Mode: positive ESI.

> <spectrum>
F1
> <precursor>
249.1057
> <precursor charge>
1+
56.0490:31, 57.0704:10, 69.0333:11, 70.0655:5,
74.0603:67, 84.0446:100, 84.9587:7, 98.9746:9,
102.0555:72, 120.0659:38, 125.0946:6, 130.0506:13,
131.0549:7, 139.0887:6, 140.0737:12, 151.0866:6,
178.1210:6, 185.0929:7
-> Likely gamma-glutamylthreonine, CC(O)C(NC(=O)CCC(N)C(=O)O)C(=O)O (C9H16N2O6, [M+H]+). Class: Carboxylic acids and derivatives. Retention 3.0 min.
Chance of each structure for C9H16N2O6 [M+H]+: gamma-glutamylthreonine, CC(O)C(NC(=O)CCC(N)C(=O)O)C(=O)O, p=0.74 | something else, p=0.26
Fragment ions: 56.0490 C3H6N+ | 57.0704 C4H9+ | 69.0333 C4H5O+ | 70.0655 C4H8N+ | 74.0603 C3H8NO+ | 84.0446 C4H6NO+ | 102.0555 C4H8NO2+ | 120.0659 C4H10NO3+ | 130.0506 C5H8NO3+ | 151.0866 C8H11N2O+ (loss of CH6O5) | 185.0929 C8H13N2O3+ (loss of CH2O2 + H2O)

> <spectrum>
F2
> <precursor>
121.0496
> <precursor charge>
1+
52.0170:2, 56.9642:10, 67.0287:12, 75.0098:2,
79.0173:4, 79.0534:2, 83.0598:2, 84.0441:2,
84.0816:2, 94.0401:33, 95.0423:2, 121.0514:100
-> [M+H]+ of C5H4N4; best candidate, uncertain: Purine, c1ncc2nc[nH]c2n1. Retention 3.1 min.
Chance of each structure for C5H4N4 [M+H]+: Purine, c1ncc2nc[nH]c2n1, p=0.69 | 2,4,7,8-tetrazabicyclo[4.2.1]nona-1(8),2,4,6(9)-tetraene, C1=NC=Nc2cc1[nH]n2, p=0.03 | something else, p=0.28
Fragment ions: 67.0287 C3H3N2+ (loss of C2H2N2) | 79.0173 C3HN3+• | 94.0401 C4H4N3+ (loss of HCN) | 121.0514 C5H5N4+ precursor

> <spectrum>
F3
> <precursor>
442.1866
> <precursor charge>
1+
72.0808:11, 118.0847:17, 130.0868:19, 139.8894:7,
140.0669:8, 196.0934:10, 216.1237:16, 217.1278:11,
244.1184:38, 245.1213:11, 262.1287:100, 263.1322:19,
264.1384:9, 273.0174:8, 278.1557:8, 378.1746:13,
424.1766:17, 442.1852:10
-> Ion C17H32NO12+, likely [M+H]+ of C17H31NO12; structure open. Retention 3.1 min.
Fragment ions: 72.0808 C4H10N+ | 130.0868 C6H12NO2+ | 216.1237 C10H18NO4+ | 244.1184 C11H18NO5+ | 262.1287 C11H20NO6+ | 378.1746 C16H28NO9+ (loss of CH2O2 + H2O)

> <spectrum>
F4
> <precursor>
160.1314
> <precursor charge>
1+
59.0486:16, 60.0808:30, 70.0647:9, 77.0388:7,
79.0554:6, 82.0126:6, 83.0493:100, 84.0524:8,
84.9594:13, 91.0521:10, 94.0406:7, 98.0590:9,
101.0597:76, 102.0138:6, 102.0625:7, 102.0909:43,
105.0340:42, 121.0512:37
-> Ion C8H18NO2+, likely [M]+ of C8H18NO2; structure open. Class: Organonitrogen compounds. Retention 3.0 min.
Chance of each structure for C8H18NO2 [M]+: (2-hydroxy-4-oxopentyl)-trimethylazanium, CC(=O)CC(O)C[N+](C)(C)C, p=0.47 | something else, p=0.53
Fragment ions: 59.0486 C3H7O+ | 60.0808 C3H10N+ | 70.0647 C4H8N+ (loss of C4H10O2) | 77.0388 C6H5+ (loss of C2H13NO2) | 83.0493 C5H7O+ (loss of C3H11NO) | 101.0597 C5H9O2+ (loss of C3H9N) | 102.0909 C5H12NO+ (loss of C3H6O)

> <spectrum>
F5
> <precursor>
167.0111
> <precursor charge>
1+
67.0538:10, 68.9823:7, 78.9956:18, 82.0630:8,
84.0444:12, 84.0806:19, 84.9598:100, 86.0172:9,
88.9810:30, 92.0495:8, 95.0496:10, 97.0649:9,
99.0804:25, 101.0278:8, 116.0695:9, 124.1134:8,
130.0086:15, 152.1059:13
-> Likely inorganic or metal-containing ion. A better scan would help confirm this. Retention 3.2 min.

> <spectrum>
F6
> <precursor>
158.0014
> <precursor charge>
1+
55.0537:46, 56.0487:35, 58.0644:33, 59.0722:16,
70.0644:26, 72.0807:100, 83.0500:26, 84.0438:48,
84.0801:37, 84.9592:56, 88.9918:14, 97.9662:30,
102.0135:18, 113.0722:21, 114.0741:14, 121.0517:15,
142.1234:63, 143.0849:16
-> Formula: undetermined. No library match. Retention 3.2 min.

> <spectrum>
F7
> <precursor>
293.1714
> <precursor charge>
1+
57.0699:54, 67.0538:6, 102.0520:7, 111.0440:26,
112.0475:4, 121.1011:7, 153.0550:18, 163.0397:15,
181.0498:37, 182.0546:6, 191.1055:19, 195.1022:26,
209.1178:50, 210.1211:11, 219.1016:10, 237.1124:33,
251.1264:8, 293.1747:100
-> Losses from the precursor: C3H6 to 251.1264, C4H8 to 237.1124. By mass alone: 121.1011 C9H13+, 67.0538 C5H7+, 57.0699 C4H9+. Tentative formulas, best first: C17H25O4+ (71% of fragment height). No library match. Retention 3.1 min.

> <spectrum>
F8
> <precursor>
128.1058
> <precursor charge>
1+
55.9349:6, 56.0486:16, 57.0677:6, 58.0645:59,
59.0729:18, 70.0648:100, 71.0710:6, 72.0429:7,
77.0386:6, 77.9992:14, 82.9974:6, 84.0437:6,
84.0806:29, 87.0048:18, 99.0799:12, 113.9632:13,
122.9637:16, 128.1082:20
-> Ion C7H14NO+, likely [M+H]+ of C7H13NO; structure open. Retention 3.1 min.
Fragment ions: 56.0486 C3H6N+ (loss of C4H8O) | 58.0645 C3H8N+ (loss of C4H6O) | 70.0648 C4H8N+ (loss of C3H6O) | 84.0437 C4H6NO+ (loss of C3H8) | 84.0806 C5H10N+ (loss of C2H4O) | 99.0799 C6H11O+ (loss of CH3N) | 128.1082 C7H14NO+ precursor

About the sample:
Sample origin: Streptomyces sp.
Preparation in this study: Extracts of broth and mycelium from cultures in medium A and GYM, some with XAD resin; Agilent 6550 Q-TOF LC-MS; data converted to mzXML.
Material: mycelium
Medium: GYM
Strain: CBMAI 2043
Study: Endophytic Streptomyces sp. CBMAI 2043
